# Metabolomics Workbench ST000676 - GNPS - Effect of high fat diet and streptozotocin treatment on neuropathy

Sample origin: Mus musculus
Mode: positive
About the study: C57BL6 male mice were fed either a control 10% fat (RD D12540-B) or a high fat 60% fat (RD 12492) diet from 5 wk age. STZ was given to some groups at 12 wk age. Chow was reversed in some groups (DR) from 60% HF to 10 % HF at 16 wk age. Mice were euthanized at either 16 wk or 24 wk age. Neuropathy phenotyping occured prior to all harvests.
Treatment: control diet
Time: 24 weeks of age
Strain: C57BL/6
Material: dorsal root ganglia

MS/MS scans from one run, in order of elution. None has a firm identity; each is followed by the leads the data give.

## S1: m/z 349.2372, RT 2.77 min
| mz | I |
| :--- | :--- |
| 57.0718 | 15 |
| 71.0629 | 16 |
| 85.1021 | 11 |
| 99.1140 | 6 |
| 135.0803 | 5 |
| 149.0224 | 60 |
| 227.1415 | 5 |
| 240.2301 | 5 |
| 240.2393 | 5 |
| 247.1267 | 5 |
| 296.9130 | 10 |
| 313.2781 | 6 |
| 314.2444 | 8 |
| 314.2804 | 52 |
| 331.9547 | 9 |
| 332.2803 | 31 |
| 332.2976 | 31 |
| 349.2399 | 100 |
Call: Ion C21H33O4+, likely [M+H]+ of C21H32O4; structure open.

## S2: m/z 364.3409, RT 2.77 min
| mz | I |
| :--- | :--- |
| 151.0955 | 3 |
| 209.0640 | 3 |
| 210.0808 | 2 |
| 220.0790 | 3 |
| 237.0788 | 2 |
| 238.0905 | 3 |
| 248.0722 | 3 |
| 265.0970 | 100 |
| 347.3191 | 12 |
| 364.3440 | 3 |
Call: Tentative composition C20H46NO4+. A better scan would help confirm this. Much of the strong signal is not assigned to this ion.

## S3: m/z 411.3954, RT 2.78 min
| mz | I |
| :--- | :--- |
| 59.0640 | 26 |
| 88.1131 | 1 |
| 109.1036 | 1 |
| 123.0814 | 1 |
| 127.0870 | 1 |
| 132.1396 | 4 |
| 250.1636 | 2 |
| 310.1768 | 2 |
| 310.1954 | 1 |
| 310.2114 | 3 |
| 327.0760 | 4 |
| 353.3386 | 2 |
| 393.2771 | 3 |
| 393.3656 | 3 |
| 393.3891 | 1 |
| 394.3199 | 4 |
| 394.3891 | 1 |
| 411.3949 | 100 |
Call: Low-mass fragments fit 132.1396 C7H18NO+, 123.0814 C8H11O+, 88.1131 C5H14N+. No formula scored well. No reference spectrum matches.

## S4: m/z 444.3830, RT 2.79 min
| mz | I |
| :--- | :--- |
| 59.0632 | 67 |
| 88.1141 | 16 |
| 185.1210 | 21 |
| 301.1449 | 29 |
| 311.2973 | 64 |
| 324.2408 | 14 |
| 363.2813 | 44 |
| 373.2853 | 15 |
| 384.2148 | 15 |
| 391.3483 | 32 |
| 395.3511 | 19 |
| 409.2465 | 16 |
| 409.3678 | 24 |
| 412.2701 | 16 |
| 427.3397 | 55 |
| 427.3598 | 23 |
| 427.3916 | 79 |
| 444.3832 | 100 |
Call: No formula scored well. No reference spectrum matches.

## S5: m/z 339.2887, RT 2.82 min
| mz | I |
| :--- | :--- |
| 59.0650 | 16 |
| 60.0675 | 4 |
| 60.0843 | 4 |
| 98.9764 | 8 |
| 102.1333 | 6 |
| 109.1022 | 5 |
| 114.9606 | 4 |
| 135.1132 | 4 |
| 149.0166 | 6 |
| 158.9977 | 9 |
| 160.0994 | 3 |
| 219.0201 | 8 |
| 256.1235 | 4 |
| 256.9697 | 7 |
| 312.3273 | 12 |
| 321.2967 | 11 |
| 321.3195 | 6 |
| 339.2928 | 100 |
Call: Low-mass fragments fit 109.1022 C8H13+. No formula scored well. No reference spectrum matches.

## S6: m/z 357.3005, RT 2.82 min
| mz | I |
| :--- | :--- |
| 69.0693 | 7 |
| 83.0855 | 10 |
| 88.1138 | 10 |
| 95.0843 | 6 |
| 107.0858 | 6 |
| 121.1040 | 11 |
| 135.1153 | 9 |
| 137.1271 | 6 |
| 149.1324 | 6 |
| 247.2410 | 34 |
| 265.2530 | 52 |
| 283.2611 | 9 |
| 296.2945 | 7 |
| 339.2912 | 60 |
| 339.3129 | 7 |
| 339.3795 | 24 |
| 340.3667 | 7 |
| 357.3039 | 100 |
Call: Precursor loses H2O to 339.2912. Low-mass fragments fit 149.1324 C11H17+, 107.0858 C8H11+, 83.0855 C6H11+, 69.0693 C5H9+. No formula scored well. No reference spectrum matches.

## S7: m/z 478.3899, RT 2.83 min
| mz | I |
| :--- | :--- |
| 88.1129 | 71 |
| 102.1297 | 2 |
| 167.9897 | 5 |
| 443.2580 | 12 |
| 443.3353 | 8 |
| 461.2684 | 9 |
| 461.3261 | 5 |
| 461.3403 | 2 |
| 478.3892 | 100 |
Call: Ion formula C29H52NO4+; adduct and structure open. A better scan would help confirm this. Estimated probability 0.95.
Assigned peaks: 478.3892: C29H52NO4+ precursor | 88.1129: C5H14N+

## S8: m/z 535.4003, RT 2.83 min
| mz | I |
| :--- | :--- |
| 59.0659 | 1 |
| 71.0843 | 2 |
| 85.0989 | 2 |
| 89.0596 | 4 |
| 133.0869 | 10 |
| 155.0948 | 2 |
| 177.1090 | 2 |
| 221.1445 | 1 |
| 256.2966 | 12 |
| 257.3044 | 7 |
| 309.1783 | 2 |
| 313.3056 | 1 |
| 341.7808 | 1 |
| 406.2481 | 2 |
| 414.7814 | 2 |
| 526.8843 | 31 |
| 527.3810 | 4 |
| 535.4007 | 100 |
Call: Low-mass fragments fit 89.0596 C4H9O2+, 71.0843 C5H11+. No formula scored well. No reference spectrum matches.

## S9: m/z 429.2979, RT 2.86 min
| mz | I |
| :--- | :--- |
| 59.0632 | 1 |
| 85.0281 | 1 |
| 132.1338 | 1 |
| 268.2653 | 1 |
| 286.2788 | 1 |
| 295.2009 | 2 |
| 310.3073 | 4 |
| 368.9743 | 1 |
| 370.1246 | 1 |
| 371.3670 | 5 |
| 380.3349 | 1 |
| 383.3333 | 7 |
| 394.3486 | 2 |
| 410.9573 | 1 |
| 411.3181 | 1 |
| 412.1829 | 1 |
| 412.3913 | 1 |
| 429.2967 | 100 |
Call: Ion formula C25H42NaO4+; adduct and structure open. Another ion of the same compound would help confirm this.

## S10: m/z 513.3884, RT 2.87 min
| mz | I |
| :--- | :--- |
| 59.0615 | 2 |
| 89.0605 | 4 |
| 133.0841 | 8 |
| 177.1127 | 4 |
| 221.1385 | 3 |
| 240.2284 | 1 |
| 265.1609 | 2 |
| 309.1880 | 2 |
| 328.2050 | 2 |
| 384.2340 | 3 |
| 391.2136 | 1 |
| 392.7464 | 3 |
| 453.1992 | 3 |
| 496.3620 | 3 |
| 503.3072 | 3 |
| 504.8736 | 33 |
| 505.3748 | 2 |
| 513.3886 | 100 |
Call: Precursor loses NH3 to 496.3620. Low-mass fragments fit 89.0605 C4H9O2+, 59.0615 C2H7N2+. No formula scored well. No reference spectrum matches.

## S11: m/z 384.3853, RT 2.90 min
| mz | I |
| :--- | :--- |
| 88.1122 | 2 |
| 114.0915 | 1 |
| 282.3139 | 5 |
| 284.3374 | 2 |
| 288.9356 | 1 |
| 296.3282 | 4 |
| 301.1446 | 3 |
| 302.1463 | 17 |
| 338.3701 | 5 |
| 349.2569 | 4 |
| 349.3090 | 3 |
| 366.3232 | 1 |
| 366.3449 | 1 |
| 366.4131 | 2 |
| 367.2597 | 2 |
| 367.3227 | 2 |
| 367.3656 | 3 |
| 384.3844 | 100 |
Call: Tentative composition C24H50NO2+.

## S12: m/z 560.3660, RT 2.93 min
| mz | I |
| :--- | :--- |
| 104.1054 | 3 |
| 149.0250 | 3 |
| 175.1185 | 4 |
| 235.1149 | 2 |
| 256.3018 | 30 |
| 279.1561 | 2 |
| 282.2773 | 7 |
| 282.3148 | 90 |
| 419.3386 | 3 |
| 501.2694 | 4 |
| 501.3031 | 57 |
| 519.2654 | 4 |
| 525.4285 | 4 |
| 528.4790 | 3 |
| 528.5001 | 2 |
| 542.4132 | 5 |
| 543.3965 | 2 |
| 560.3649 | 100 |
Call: Ion C27H56NNaO7P+, likely [M+Na]+ of C27H56NO7P; structure open. Likely class: Glycerophospholipids. A better scan would help confirm this. Estimated probability 0.81.
Assigned peaks: 560.3649: C27H56NNaO7P+ precursor | 282.3148: C19H40N+ | 282.2773: C18H36NO+ | 256.3018: C17H38N+

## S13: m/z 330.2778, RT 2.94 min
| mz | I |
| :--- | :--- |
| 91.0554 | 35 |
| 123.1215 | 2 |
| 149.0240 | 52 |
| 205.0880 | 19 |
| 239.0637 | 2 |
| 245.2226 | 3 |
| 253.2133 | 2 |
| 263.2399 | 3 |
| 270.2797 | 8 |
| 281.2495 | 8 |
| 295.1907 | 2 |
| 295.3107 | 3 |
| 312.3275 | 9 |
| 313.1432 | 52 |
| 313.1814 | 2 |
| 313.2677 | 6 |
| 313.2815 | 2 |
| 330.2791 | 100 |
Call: Ion formula C20H37NNaO+; adduct and structure open. Another ion of the same compound would help confirm this.

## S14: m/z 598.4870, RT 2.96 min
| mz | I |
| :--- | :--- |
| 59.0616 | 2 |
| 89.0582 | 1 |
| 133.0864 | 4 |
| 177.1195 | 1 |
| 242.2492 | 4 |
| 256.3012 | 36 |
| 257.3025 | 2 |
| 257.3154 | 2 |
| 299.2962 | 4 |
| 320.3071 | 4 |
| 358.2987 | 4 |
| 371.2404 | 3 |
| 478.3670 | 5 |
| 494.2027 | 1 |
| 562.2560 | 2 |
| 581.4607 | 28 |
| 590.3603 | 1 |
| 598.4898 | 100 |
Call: Tentative composition C31H68NO9+. Estimated probability 0.81.
Assigned peaks: 598.4898: C31H68NO9+ precursor | 581.4607: C31H65O9+ (NH3 lost) | 299.2962: C19H39O2+ | 256.3012: C17H38N+ | 242.2492: C15H32NO+

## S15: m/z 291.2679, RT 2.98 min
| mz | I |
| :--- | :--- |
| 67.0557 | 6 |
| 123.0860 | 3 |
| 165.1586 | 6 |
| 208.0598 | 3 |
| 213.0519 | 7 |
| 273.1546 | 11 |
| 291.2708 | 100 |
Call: Tentative composition C20H35O+. Another ion of the same compound would help confirm this.

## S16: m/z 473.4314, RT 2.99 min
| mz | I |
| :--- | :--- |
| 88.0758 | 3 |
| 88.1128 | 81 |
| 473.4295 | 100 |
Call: Candidate ion formulas, none certain: C27H57N2O4+ (score 0.73, explains 87%). Under C27H57N2O4+: fragment formulas: 88.1128 C5H14N+, 88.0758 C4H10NO+. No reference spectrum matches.

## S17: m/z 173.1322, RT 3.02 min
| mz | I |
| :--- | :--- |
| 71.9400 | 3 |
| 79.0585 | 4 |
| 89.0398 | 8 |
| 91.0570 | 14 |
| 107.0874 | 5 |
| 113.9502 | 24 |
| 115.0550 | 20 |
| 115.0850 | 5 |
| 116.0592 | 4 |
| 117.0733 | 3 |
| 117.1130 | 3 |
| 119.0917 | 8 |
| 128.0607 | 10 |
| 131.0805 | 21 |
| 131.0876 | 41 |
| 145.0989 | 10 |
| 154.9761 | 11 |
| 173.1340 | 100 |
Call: Tentative composition C13H17+. A better scan would help confirm this.

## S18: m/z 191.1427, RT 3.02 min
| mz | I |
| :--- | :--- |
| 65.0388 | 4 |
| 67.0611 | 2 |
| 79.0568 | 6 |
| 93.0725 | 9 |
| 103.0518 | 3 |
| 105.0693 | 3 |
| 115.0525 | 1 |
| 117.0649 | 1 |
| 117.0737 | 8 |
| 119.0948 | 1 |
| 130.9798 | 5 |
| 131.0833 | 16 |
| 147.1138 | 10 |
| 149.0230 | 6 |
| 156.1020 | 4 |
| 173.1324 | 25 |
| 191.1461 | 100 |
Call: Precursor loses H2O to 173.1324. Low-mass fragments fit 173.1324 C13H17+, 65.0388 C5H5+. No formula scored well. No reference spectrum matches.

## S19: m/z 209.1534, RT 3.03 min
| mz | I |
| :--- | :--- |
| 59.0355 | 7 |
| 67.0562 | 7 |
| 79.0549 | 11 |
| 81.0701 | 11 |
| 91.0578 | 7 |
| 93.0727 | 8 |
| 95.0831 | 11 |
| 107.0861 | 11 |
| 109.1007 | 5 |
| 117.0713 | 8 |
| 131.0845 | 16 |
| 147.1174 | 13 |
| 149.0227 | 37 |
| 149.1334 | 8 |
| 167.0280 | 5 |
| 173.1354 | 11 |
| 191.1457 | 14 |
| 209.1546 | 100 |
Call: Ion formula C13H21O2+; adduct and structure open.

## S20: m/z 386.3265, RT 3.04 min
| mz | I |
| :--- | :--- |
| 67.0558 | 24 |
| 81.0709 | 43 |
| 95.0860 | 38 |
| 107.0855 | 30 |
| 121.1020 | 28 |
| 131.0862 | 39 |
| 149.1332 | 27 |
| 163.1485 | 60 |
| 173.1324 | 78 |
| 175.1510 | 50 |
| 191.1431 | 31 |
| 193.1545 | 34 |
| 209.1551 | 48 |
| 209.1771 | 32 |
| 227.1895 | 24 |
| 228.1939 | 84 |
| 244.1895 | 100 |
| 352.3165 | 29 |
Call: Low-mass fragments fit 173.1324 C13H17+, 163.1485 C12H19+, 149.1332 C11H17+, 131.0862 C10H11+, 121.1020 C9H13+, 107.0855 C8H11+, 95.0860 C7H11+, 81.0709 C6H9+. No formula scored well. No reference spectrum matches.

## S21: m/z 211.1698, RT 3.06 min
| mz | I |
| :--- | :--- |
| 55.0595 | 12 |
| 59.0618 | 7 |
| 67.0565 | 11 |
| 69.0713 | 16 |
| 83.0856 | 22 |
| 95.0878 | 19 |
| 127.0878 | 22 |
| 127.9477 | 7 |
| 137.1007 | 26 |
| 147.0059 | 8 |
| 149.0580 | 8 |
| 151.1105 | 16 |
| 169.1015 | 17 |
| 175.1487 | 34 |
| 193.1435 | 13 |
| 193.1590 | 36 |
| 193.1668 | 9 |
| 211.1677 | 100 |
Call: Ion C13H23O2+, likely [M+H]+ of C13H22O2; structure open.

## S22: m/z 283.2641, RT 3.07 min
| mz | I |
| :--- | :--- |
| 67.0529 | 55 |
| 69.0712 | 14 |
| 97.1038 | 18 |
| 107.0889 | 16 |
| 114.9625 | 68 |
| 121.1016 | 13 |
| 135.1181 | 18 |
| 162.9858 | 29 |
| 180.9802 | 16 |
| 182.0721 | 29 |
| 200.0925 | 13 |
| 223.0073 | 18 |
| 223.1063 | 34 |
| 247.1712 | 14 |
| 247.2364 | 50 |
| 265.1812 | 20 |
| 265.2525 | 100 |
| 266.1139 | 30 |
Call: A weak lead: FA 18:1, C18H34O2, [M+H]+.

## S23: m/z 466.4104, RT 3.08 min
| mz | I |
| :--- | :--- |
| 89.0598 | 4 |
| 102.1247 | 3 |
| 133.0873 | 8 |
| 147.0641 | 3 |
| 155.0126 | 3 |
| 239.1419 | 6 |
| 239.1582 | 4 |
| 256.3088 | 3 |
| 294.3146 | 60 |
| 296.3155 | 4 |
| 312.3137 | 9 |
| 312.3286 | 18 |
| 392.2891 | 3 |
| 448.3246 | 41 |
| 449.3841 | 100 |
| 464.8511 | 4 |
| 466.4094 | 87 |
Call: Ion formula C25H56NO6+; adduct and structure open. A better scan would help confirm this.

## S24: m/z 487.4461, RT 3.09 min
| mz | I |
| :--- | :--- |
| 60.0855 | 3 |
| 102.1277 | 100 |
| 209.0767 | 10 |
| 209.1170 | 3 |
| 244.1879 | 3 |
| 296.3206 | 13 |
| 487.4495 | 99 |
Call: Low-mass fragments fit 102.1277 C6H16N+. Candidate ion formulas, none certain: C28H59N2O4+ (score 0.14, explains 63%). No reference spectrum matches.

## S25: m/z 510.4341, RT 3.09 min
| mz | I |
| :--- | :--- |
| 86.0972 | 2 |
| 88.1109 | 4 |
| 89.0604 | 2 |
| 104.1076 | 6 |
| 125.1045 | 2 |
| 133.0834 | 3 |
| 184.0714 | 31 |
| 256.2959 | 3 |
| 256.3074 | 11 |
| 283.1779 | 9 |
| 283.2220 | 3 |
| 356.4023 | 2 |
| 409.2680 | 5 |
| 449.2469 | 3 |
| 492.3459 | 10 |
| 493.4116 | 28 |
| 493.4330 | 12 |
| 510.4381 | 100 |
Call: Low-mass fragments fit 104.1076 C5H14NO+, 89.0604 C4H9O2+, 88.1109 C5H14N+, 86.0972 C5H12N+. Often a marker: 104.1076 (choline); isomers are possible. No formula scored well. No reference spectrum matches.
